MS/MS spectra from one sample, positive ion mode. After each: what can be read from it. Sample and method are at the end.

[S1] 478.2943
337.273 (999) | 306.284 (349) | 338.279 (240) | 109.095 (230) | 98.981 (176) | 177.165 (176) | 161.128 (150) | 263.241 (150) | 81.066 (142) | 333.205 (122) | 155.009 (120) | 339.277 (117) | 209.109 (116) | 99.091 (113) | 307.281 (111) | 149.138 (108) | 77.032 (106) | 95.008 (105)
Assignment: The ion is C23H45NO7P+. Elutes at 388 s.

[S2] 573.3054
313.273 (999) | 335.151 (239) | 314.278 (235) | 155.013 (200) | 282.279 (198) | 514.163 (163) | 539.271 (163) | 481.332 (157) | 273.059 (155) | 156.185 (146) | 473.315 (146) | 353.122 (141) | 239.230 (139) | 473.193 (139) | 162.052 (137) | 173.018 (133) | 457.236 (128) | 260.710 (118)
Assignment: Ion formula probably C25H50O12P+. This scan alone may not settle the call. Elutes at 390 s.

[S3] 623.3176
283.018 (999) | 341.304 (820) "C21H41O3+" | 623.313 (730) "C27H53NaO12P+ (precursor)" | 443.251 (691) "C21H41NaO6P+" | 265.010 (279) | 461.265 (252) | 176.991 (249) "C3H7NaO5P+" | 342.306 (195) | 357.049 (185) | 444.252 (183) | 284.026 (171) | 203.052 (148) "C6H12NaO6+" | 120.965 (105) | 300.910 (105) | 97.098 (101) | 245.110 (100) | 358.084 (98) | 461.349 (97) "C25H49O7+"
Assignment: A weak lead: LPI 18:0, C27H53O12P, [M+Na]+. Elutes at 428 s.

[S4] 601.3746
323.186 (999) "C18H27O5+" | 267.124 (932) "C14H19O5+" | 471.237 (340) "C27H35O7+" | 149.058 (306) "C9H9O2+" | 324.194 (274) | 163.111 (267) "C11H15O+" | 415.176 (267) "C23H27O7+" | 527.298 (249) "C31H43O7+ (C4H10O lost)" | 416.178 (158) | 268.129 (151) | 433.182 (149) "C23H29O8+" | 325.197 (137) | 542.345 (135) | 300.173 (123) | 473.341 (112) "C33H45O2+" | 73.022 (110) | 115.083 (110) | 136.120 (108)
Assignment: C35H53O8+; most likely C35H52O8 as [M+H]+. No structure assigned. This scan alone may not settle the call. Elutes at 511 s.

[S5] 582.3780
397.368 (999) "C25H49O3+" | 398.369 (387) | 143.102 (140) | 315.737 (134) | 341.339 (130) "C22H45O2+" | 101.062 (125) | 145.083 (123) | 257.156 (123) | 162.133 (121) | 280.167 (121) | 367.185 (119) "C16H32O7P+" | 369.264 (119) "C21H37O5+" | 121.905 (117) | 211.094 (115) "C11H15O4+" | 95.082 (113) | 377.217 (113) | 104.051 (111) | 223.176 (111)
Assignment: A weak lead: PS O-22:0, C28H56NO9P, [M+H]+. Elutes at 517 s.

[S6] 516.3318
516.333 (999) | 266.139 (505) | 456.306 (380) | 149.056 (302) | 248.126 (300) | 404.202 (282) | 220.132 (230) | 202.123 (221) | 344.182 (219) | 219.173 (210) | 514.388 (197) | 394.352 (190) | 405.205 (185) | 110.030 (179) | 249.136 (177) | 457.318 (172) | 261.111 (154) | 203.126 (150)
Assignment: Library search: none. No formula scored well. Precursor loses C2H4O2 to 456.306. Elutes at 534 s.

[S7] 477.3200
477.318 (999) "C26H46NaO6+ (precursor)" | 365.195 (372) "C18H30NaO6+" | 153.053 (248) | 366.197 (127) | 154.057 (125) | 418.300 (45) | 367.204 (40) | 253.069 (36) | 342.310 (31) | 129.102 (31) | 366.347 (30) | 299.086 (29) | 163.104 (28) | 254.072 (28) | 172.064 (27) | 277.747 (27) | 85.045 (26) | 432.319 (26)
Assignment: C26H46NaO6+; most likely C26H46O6 as [M+Na]+. No structure assigned. This scan alone may not settle the call. Elutes at 578 s.

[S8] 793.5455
184.071 (999) | 725.548 (377) | 651.531 (340) | 666.484 (330) "C38H69NO6P+" | 606.555 (314) "C42H72NO+" | 726.557 (295) | 653.569 (228) | 124.085 (226) | 652.542 (220) "C39H75NO4P+" | 605.538 (217) | 790.548 (217) | 791.539 (185) | 667.477 (155) "C37H68N2O6P+" | 131.085 (153) "C10H11+" | 267.266 (146) "C18H35O+" | 733.507 (144) | 605.555 (142) | 780.546 (142)
Assignment: A weak lead: PC 36:7, C44H74NO8P, [M+NH4]+. This scan alone may not settle the call. Elutes at 615 s.

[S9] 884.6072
884.608 (999) "C46H87NNaO13+ (precursor)" | 283.014 (113) | 603.536 (103) "C39H71O4+" | 305.979 (87) | 176.148 (81) | 830.763 (74) | 181.106 (65) "C7H17O5+" | 207.165 (62) | 562.501 (60) "C32H68NO6+" | 250.223 (59) | 799.999 (59) | 650.468 (57) | 880.472 (57) | 306.979 (56) | 313.115 (56) | 283.994 (54) | 353.152 (51) | 621.489 (51) "C34H69O9+"
Assignment: The ion is C46H87NNaO13+. This ion alone may not settle the call. Elutes at 628 s.

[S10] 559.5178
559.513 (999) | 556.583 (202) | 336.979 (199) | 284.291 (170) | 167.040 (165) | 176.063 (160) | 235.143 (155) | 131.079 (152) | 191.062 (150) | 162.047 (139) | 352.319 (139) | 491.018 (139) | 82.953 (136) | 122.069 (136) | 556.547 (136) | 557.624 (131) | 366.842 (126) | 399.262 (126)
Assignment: Ion formula probably C34H68N2NaO2+. This ion alone may not settle the call. Elutes at 635 s.

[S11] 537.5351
282.279 (999) "C18H36NO+" | 283.280 (254) | 281.293 (160) "C18H37N2+" | 299.306 (148) "C18H39N2O+" | 378.295 (148) | 300.310 (136) | 64.901 (114) | 212.211 (112) | 281.350 (102) | 492.429 (101) | 535.273 (99) | 379.363 (97) | 492.469 (97) | 284.290 (95) | 256.280 (92) | 521.330 (92) | 266.176 (90) | 408.804 (89)
Assignment: Ion formula probably C34H69N2O2+. Elutes at 639 s.
Possible structures for C34H68N2O2 [M+H]+ (probability): 0.20 N-[2-(hexadecanoylamino)ethyl]hexadecanamide, CCCCCCCCCCCCCCCC(=O)NCCNC(=O)CCCCCCCCCCCCCCC; 0.80 not listed

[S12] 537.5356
282.279 (999) "C18H36NO+" | 299.305 (202) "C18H39N2O+" | 283.282 (188) | 281.298 (97) | 298.275 (67) "C18H36NO2+" | 311.310 (61) | 499.273 (57) | 81.070 (53) "C6H9+" | 121.103 (46) | 265.278 (43) | 282.334 (43) | 166.162 (42) | 310.353 (42) | 272.154 (42) | 300.310 (42) | 105.066 (41) "C3H9N2O2+" | 240.810 (41) | 280.957 (40)
Assignment: Ion formula probably C34H69N2O2+. Elutes at 642 s.
Possible structures for C34H68N2O2 [M+H]+ (probability): 0.20 N-[2-(hexadecanoylamino)ethyl]hexadecanamide, CCCCCCCCCCCCCCCC(=O)NCCNC(=O)CCCCCCCCCCCCCCC; 0.80 not listed

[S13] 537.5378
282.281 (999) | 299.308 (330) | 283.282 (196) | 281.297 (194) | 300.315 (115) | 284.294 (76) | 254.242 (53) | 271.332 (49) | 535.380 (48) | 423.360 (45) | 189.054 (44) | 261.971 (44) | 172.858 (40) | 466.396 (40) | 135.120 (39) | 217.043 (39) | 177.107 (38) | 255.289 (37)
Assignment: Ion formula probably C34H69N2O2+. This scan alone may not settle the call. Elutes at 644 s.

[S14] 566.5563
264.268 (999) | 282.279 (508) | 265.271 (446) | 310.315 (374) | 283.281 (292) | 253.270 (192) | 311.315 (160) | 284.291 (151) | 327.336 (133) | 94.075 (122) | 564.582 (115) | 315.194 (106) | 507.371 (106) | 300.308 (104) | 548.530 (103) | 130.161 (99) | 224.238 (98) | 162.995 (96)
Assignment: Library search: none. No formula scored well. Elutes at 669 s.

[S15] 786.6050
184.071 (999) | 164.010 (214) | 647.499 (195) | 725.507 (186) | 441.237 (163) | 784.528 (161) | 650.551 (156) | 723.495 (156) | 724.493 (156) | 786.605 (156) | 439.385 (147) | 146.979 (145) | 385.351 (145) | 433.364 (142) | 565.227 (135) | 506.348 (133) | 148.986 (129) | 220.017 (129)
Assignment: The ion is C44H85NO8P+. This scan alone may not settle the call. Elutes at 706 s.

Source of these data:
Species named by the depositors: Homo sapiens
Acquired on: maXis
Preparation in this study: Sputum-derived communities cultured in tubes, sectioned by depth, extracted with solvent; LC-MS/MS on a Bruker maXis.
This injection: treatment: untreated; material: sputum culture section
Project: 3D WinCF Tubes
